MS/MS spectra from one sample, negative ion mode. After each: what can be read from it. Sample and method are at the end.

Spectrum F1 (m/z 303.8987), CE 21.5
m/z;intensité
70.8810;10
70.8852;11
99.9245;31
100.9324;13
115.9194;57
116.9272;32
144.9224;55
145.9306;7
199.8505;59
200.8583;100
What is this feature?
Reads as inorganic or metal-containing ion. (p = 0.80). tR 247 s.

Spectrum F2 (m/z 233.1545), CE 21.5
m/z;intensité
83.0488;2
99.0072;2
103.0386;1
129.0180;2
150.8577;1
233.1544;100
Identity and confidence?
Tentative composition C15H21O2-. This ion alone may not settle the call. tR 249 s.

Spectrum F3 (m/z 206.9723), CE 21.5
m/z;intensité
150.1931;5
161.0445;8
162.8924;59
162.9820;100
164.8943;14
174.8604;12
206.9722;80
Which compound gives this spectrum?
Reads as inorganic or metal-containing ion. (p = 0.80) The spectrum may be mixed. tR 246 s.

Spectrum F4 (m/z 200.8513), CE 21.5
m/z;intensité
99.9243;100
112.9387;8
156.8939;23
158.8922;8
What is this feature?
Reads as inorganic or metal-containing ion. This scan alone may not settle the call. (p = 0.78) The spectrum may be mixed. tR 244 s.

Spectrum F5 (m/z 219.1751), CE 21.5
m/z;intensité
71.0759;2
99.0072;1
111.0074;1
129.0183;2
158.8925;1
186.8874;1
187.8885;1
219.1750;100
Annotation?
Tentative composition C15H23O-. This scan alone may not settle the call. tR 248 s.

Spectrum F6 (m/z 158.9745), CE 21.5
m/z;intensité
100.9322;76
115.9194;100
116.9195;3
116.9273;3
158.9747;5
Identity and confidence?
Reads as inorganic or metal-containing ion. (p = 0.80). tR 245 s.

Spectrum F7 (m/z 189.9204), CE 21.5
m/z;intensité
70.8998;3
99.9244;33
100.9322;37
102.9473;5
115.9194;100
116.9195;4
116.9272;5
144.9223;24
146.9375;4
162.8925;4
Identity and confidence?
Reads as inorganic or metal-containing ion. (p = 0.80). tR 247 s.

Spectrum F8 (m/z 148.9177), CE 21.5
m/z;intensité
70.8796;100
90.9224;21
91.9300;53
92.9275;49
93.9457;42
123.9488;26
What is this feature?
Reads as inorganic or metal-containing ion. (p = 0.80). tR 250 s.

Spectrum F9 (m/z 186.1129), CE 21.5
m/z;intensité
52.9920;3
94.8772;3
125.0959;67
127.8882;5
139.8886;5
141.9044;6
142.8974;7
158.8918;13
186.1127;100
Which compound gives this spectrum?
Tentative composition C9H16NO3-. This scan alone may not settle the call. tR 248 s.

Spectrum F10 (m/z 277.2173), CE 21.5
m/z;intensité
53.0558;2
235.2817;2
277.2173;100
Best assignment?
Tentative composition C18H29O2-. This scan alone may not settle the call. tR 246 s.

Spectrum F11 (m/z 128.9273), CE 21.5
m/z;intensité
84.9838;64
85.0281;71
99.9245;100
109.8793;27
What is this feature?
Reads as inorganic or metal-containing ion. (p = 0.65) The spectrum may be mixed. tR 246 s.

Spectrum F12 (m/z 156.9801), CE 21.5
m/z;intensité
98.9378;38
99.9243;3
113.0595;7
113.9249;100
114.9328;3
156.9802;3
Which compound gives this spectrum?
Reads as inorganic or metal-containing ion. (p = 0.80). tR 248 s.

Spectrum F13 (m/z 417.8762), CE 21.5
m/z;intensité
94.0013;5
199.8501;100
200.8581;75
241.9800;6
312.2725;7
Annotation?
Reads as inorganic or metal-containing ion. (p = 0.65). tR 244 s.

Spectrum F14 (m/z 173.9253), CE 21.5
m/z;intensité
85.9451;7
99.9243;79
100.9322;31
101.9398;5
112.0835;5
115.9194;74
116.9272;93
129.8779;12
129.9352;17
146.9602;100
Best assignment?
Reads as inorganic or metal-containing ion. (p = 0.80). tR 249 s.

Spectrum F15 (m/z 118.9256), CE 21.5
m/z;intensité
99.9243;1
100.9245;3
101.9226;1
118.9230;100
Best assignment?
Reads as inorganic or metal-containing ion. (p = 0.80). tR 250 s.

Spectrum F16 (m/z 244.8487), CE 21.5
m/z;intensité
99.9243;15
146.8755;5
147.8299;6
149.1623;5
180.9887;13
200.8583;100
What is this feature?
Reads as inorganic or metal-containing ion. This scan alone may not settle the call. (p = 0.78). tR 250 s.

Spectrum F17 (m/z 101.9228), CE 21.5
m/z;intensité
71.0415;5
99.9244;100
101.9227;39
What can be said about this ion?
Reads as inorganic or metal-containing ion. This scan alone may not settle the call. (p = 0.78) The spectrum may be mixed. tR 244 s.

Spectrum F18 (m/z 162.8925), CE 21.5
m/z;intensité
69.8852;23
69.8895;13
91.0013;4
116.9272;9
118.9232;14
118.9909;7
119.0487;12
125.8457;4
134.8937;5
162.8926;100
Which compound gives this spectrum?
Reads as inorganic or metal-containing ion. (p = 0.80) The spectrum may be mixed. tR 246 s.

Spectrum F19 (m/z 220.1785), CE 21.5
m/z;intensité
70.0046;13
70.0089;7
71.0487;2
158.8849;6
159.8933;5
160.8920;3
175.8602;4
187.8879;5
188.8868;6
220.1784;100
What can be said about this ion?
Reads as inorganic or metal-containing ion. (p = 0.80). tR 249 s.

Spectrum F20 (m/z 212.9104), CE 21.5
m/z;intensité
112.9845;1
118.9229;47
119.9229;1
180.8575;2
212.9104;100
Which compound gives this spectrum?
Reads as inorganic or metal-containing ion. (p = 0.80). tR 245 s.

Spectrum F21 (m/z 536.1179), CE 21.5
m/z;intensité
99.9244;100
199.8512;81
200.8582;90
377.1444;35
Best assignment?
Reads as inorganic or metal-containing ion. (p = 0.80). tR 245 s.

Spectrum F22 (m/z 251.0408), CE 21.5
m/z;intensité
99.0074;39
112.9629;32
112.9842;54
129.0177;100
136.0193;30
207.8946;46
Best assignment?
Tentative composition C8H11O9-. This scan alone may not settle the call. Much of the strong signal is not assigned to this ion. tR 248 s.

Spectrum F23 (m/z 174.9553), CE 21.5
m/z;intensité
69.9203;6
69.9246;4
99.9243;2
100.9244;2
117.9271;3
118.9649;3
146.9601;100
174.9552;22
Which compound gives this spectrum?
Reads as inorganic or metal-containing ion. (p = 0.80). tR 247 s.

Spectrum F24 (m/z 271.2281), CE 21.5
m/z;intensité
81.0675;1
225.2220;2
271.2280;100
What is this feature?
Ion formula C16H31O3-; adduct and structure open. Likely class: Fatty Acyls. This scan alone may not settle the call. (p = 0.98). tR 247 s.
Fragment ions: 271.2280: precursor | 225.2220: C15H29O- (loss of CH2O2)

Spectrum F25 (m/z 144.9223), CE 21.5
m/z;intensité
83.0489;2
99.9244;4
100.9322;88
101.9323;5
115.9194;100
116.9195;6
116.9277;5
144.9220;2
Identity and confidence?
Reads as inorganic or metal-containing ion. (p = 0.80). tR 247 s.

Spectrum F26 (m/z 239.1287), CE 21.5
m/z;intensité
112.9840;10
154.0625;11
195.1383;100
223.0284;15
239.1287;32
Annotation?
Ion C13H19O4-, likely [M-H]- of C13H20O4; structure open. This scan alone may not settle the call. (p = 0.92). tR 248 s.
Structure candidates for C13H20O4 [M-H]-, most likely first: 6% CC(C)CC(=O)C1=C(O)C(CC(C)C)OC1=O | 6% CC(C)(C)C(=O)C1(O)OC(=O)C=C1C(C)(C)C (in silico) | 88% something else
Fragment ions: 239.1287: precursor | 195.1383: C12H19O2- (loss of CO2)

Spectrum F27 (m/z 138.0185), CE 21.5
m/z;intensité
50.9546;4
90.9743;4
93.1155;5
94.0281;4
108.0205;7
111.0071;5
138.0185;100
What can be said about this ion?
Reads as inorganic or metal-containing ion. This scan alone may not settle the call. (p = 0.77). tR 248 s.

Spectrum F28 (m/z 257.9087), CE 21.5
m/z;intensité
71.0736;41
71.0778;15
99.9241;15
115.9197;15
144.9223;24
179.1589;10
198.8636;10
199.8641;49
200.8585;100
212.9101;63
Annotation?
Reads as inorganic or metal-containing ion. (p = 0.80). tR 249 s.

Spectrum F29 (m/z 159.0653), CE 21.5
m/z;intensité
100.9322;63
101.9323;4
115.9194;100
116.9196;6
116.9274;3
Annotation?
Reads as inorganic or metal-containing ion. (p = 0.80) The spectrum may be mixed. tR 245 s.

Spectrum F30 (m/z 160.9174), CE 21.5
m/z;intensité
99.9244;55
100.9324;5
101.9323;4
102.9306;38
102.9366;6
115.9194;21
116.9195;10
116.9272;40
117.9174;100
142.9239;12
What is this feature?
Reads as inorganic or metal-containing ion. (p = 0.80) The spectrum may be mixed. tR 251 s.

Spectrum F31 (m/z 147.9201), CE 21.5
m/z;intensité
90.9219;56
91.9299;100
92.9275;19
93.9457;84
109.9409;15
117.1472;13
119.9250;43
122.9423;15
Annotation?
Reads as inorganic or metal-containing ion. (p = 0.80). tR 249 s.

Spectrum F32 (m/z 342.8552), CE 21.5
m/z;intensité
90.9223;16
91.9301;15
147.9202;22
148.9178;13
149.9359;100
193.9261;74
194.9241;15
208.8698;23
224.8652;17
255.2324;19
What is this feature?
Reads as inorganic or metal-containing ion. (p = 0.80). tR 249 s.

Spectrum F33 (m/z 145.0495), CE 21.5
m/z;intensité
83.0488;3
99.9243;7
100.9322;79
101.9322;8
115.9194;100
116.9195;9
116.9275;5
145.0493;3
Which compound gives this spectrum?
Reads as inorganic or metal-containing ion. (p = 0.80) The spectrum may be mixed. tR 249 s.

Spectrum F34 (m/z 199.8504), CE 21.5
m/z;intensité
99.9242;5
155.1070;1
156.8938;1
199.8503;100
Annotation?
Reads as inorganic or metal-containing ion. (p = 0.80). tR 244 s.

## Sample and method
Species: Solanum lycopersicum
MS platform: Thermo Q Exactive Plus Orbitrap
Run details: treatment: hypoxia (48 h waterlogging); strain: Moneymaker; extract: isopropanol/chloroform/methanol lipid extraction; material: roots; method: C30 reversed phase, negative mode; chromatography: Reversed phase; Thermo Accucore C30 (150 x 2.1mm,2.6um)
Project: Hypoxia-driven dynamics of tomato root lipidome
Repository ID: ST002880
